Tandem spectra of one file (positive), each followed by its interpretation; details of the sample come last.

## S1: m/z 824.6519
peakList = {184.0149: (100, "C7H7NO3P+"), 538.4686: 2, 764.5945: (11, "C45H83NO6P+ (C3H8O lost)"), 765.6119: 13}
ID: Tentatively the lipid PC O-40:4 (C48H90NO7P, [M+H]+). (p = 0.61). Observed at 23.1 min.

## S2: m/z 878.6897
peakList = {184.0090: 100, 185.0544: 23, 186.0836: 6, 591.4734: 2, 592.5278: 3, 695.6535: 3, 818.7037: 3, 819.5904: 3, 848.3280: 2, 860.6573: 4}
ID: Best ion formula, uncertain: C52H95NO7P+. What was isolated is the M+2 isotope of that ion. Observed at 23.2 min.

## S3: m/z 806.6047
peakList = {322.3625: 3, 361.2861: (8, "C20H42O3P+"), 387.2957: 38, 392.2921: (14, "C20H43NO4P+"), 415.3143: 6, 420.3124: (100, "C25H42NO4+"), 446.3495: 55, 665.6169: 7, 777.3917: 3, 788.5975: (18, "C47H83NO6P+ (H2O lost)")}
ID: Best ion formula, uncertain: C47H85NO7P+. (p = 0.77). Observed at 23.2 min.

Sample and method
Organism or sample type: Homo sapiens
Acquired on: LTQ Velos ETD
Sample: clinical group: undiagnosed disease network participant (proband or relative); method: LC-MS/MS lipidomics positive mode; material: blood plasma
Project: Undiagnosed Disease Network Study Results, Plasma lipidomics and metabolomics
